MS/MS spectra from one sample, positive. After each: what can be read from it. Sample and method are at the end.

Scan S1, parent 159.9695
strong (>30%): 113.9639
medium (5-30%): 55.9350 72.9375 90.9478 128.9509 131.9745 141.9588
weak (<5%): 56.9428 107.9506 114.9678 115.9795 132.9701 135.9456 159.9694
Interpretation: Likely inorganic or metal-containing ion. Confidence 0.80. Retention time: 105 s.

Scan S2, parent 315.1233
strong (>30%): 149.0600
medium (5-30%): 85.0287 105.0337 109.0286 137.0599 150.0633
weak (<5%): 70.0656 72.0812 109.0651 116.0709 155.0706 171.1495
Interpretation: Likely Diethylene glycol dibenzoate, O=C(OCCOCCOC(=O)c1ccccc1)c1ccccc1 (C18H18O5, [M+H]+). Confidence 0.81. Retention time: 107 s.
Fragment ions: m/z 85.0287 C4H5O2+; m/z 105.0337 C7H5O+ benzoyl; m/z 109.0286 C6H5O2+; m/z 137.0599 C8H9O2+ (C10H10O3 lost); m/z 149.0600 C9H9O2+ (C9H10O3 lost)
Chance of each structure for C18H18O5 [M+H]+: Diethylene glycol dibenzoate, O=C(OCCOCCOC(=O)c1ccccc1)c1ccccc1 (81%); none of these (19%)

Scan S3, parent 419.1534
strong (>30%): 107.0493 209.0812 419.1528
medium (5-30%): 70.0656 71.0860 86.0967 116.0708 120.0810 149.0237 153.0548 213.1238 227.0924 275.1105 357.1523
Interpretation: By mass alone: 153.0548 C8H9O3+, 120.0810 C8H10N+, 116.0708 C5H10NO2+, 107.0493 C7H7O+, 86.0967 C5H12N+, 71.0860 C5H11+, 70.0656 C4H8N+. Possible markers: 70.0656 (proline immonium). No formula scored well. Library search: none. Retention time: 108 s.

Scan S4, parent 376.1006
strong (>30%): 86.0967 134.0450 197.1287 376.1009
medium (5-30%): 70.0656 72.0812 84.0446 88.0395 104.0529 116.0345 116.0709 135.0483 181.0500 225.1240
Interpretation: Tentative composition C16H19NNaO8+. Another ion of the same compound would help confirm this. Confidence 0.65. Retention time: 108 s.
Fragment ions: m/z 70.0656 C4H8N+; m/z 72.0812 C4H10N+; m/z 84.0446 C4H6NO+; m/z 86.0967 C5H12N+; m/z 88.0395 C3H6NO2+; m/z 116.0345 C4H6NO3+; m/z 116.0709 C5H10NO2+; m/z 134.0450 C4H8NO4+; m/z 181.0500 C9H9O4+ (C7H10NNaO4 lost); m/z 376.1009 C16H19NNaO8+ precursor

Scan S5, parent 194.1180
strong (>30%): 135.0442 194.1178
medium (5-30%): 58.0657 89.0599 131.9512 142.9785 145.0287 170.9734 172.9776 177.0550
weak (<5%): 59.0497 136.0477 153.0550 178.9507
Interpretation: Tentative composition C11H16NO2+. Confidence 0.66. Retention time: 109 s.
Fragment ions: m/z 58.0657 C3H8N+ (C8H8O2 lost); m/z 59.0497 C3H7O+ (C8H9NO lost); m/z 135.0442 C8H7O2+ (C3H9N lost); m/z 194.1178 C11H16NO2+ precursor
Chance of each structure for C11H16NO2 [M]+: (3-carboxyphenyl)methyl-trimethylazanium, C[N+](C)(C)Cc1cccc(C(=O)O)c1 (36%); (4-carboxyphenyl)methyl-trimethylazanium, C[N+](C)(C)Cc1ccc(C(=O)O)cc1 (5%); none of these (59%)

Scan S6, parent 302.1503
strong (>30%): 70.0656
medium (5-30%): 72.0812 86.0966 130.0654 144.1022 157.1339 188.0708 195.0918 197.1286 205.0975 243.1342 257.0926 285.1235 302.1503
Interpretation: Tentatively prolyltryptophan, O=C(O)C(Cc1c[nH]c2ccccc12)NC(=O)C1CCCN1 or a related isomer (C16H19N3O3, [M+H]+). Confidence 0.70. Retention time: 124 s.
Fragment ions: m/z 70.0656 C4H8N+; m/z 72.0812 C4H10N+; m/z 86.0966 C5H12N+; m/z 130.0654 C9H8N+ (C7H12N2O3 lost); m/z 144.1022 C7H14NO2+ (C9H6N2O lost); m/z 188.0708 C11H10NO2+ (C5H10N2O lost); m/z 195.0918 C13H11N2+ (C3H9NO3 lost); m/z 197.1286 C10H17N2O2+ (C6H3NO lost); m/z 205.0975 C11H13N2O2+ (C5H7NO lost); m/z 257.0926 C14H13N2O3+ (C2H7N lost); m/z 285.1235 C16H17N2O3+ (NH3 lost); m/z 302.1503 C16H20N3O3+ precursor
Chance of each structure for C16H19N3O3 [M+H]+: prolyltryptophan, O=C(O)C(Cc1c[nH]c2ccccc12)NC(=O)C1CCCN1 (70%); none of these (30%)

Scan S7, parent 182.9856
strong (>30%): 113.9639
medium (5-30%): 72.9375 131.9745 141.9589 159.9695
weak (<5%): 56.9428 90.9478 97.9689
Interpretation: Likely inorganic or metal-containing ion. Confidence 0.80. Retention time: 127 s.

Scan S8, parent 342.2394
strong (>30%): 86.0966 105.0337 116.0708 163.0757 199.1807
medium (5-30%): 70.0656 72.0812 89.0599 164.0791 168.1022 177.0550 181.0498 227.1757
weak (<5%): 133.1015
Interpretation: Tentatively Ile-Ile-Pro, CCC(C)C(N)C(=O)NC(C(=O)N1CCCC1C(=O)O)C(C)CC or a related isomer (C17H31N3O4, [M+H]+). Confidence 0.52. Retention time: 132 s.
Fragment ions: m/z 70.0656 C4H8N+; m/z 72.0812 C4H10N+; m/z 86.0966 C5H12N+; m/z 105.0337 C7H5O+; m/z 116.0708 C5H10NO2+; m/z 133.1015 C10H13+; m/z 163.0757 C10H11O2+ (C7H21N3O2 lost); m/z 168.1022 C9H14NO2+ (C8H18N2O2 lost); m/z 177.0550 C10H9O3+ (C7H23N3O lost); m/z 181.0498 C9H9O4+ (C8H23N3 lost); m/z 199.1807 C11H23N2O+ (C6H9NO3 lost); m/z 227.1757 C12H23N2O2+ (C5H9NO2 lost)
Chance of each structure for C17H31N3O4 [M+H]+: Ile-Ile-Pro, CCC(C)C(N)C(=O)NC(C(=O)N1CCCC1C(=O)O)C(C)CC (6%); Ile-Leu-Pro, CCC(C)C(N)C(=O)NC(CC(C)C)C(=O)N1CCCC1C(=O)O (4%); none of these (90%)

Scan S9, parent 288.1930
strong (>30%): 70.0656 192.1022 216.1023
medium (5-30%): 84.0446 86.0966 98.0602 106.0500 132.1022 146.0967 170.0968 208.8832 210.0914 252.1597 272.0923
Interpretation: By mass alone: 132.1022 C6H14NO2+, 106.0500 C3H8NO3+, 98.0602 C5H8NO+, 86.0966 C5H12N+, 84.0446 C4H6NO+, 70.0656 C4H8N+. Possible markers: 86.0966 (leucine or isoleucine immonium), 70.0656 (proline immonium). No formula scored well. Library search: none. Retention time: 136 s.

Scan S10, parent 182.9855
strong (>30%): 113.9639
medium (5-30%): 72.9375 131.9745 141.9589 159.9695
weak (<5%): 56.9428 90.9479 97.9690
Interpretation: Likely inorganic or metal-containing ion. Confidence 0.80. Retention time: 138 s.

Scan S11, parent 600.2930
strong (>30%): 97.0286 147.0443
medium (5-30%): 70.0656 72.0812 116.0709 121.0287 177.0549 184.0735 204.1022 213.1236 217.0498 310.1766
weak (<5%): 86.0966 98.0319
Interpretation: Tentative composition C31H42N3O9+. Confidence 0.74. Retention time: 141 s.
Fragment ions: m/z 70.0656 C4H8N+; m/z 72.0812 C4H10N+; m/z 97.0286 C5H5O2+; m/z 116.0709 C5H10NO2+; m/z 121.0287 C7H5O2+; m/z 147.0443 C9H7O2+; m/z 177.0549 C10H9O3+; m/z 204.1022 C12H14NO2+; m/z 213.1236 C10H17N2O3+; m/z 217.0498 C12H9O4+; m/z 310.1766 C15H24N3O4+

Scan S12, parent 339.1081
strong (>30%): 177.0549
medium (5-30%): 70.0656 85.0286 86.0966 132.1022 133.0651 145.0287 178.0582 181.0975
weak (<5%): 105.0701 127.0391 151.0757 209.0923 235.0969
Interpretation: Mass differences fit C6H10O5 to 177.0549. By mass alone: 132.1022 C6H14NO2+, 86.0966 C5H12N+, 85.0286 C4H5O2+, 70.0656 C4H8N+. No formula scored well. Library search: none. Retention time: 141 s.

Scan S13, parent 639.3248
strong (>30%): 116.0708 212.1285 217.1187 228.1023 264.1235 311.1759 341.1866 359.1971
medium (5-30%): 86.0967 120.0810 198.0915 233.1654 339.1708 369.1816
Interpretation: Ion C30H47N4O11+, likely [M+H]+ of C30H46N4O11; structure open. Confidence 0.90. Retention time: 146 s.
Fragment ions: m/z 86.0967 C5H12N+; m/z 116.0708 C5H10NO2+; m/z 120.0810 C8H10N+; m/z 198.0915 C13H12NO+; m/z 212.1285 C11H18NO3+; m/z 217.1187 C9H17N2O4+; m/z 228.1023 C14H14NO2+; m/z 233.1654 C14H21N2O+; m/z 264.1235 C14H18NO4+; m/z 311.1759 C19H23N2O2+; m/z 339.1708 C20H23N2O3+; m/z 341.1866 C20H25N2O3+; m/z 359.1971 C20H27N2O4+; m/z 369.1816 C21H25N2O4+
Chance of each structure for C30H46N4O11 [M+H]+: CC(C)CC(NC(=O)C(Cc1ccccc1)NCC(=O)C(O)C(O)C(O)CO)C(=O)NC(C(=O)N1CCCC1C(=O)O)C(C)O (in silico) (11%); none of these (89%)

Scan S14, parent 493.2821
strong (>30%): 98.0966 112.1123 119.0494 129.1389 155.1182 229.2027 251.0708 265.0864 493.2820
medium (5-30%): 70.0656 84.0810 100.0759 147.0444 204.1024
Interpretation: Tentatively O=C1C2c3cc(ccc3OC2c2ccc(O)cc2)C2CC(O)=NCCCN1CCCCNCCCN2 or a related isomer (C28H36N4O4, [M+H]+). Confidence 0.52. Retention time: 151 s.
Fragment ions: m/z 70.0656 C4H8N+; m/z 84.0810 C5H10N+; m/z 98.0966 C6H12N+; m/z 100.0759 C5H10NO+; m/z 112.1123 C7H14N+; m/z 119.0494 C8H7O+; m/z 129.1389 C7H17N2+; m/z 147.0444 C9H7O2+; m/z 155.1182 C8H15N2O+; m/z 204.1024 C12H14NO2+; m/z 229.2027 C11H25N4O+; m/z 251.0708 C16H11O3+; m/z 265.0864 C17H13O3+; m/z 493.2820 C28H37N4O4+ precursor
Chance of each structure for C28H36N4O4 [M+H]+: O=C1C2c3cc(ccc3OC2c2ccc(O)cc2)C2CC(O)=NCCCN1CCCCNCCCN2 (37%); O=C1CC2NCCCCNCCCN(CCCN1)C(=O)C1c3cc2ccc3OC1c1ccc(O)cc1 (8%); O=C1CC2NCCCNCCCCN(CCCN1)C(=O)C=Cc1ccc(O)c(c1)Oc1ccc2cc1 (8%); O=C1CC2NCCCNCCCCN(CCCN1)C(=O)C1c3c(cccc32)OC1c1ccc(O)cc1 (6%); none of these (41%)

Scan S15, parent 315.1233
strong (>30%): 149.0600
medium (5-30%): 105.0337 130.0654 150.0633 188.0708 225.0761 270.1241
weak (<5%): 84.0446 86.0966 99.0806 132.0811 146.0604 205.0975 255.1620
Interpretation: [M+H]+ of C18H18O5; probably Diethylene glycol dibenzoate, O=C(OCCOCCOC(=O)c1ccccc1)c1ccccc1 or a near isomer. Confidence 0.74. Retention time: 154 s.
Fragment ions: m/z 105.0337 C7H5O+; m/z 149.0600 C9H9O2+ (C9H10O3 lost); m/z 225.0761 C11H13O5+ (C7H6 lost)
Chance of each structure for C18H18O5 [M+H]+: Diethylene glycol dibenzoate, O=C(OCCOCCOC(=O)c1ccccc1)c1ccccc1 (45%); none of these (55%)

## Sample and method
Species: Mus musculus
Mass spectrometer: Q Exactive
Preparation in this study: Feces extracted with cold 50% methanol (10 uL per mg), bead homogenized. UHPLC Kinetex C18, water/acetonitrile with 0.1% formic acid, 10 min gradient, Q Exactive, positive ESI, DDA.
Material: feces
Method: C18 positive mode DDA Q Exactive
Data set: Maternal Infant Mouse Antibiotics
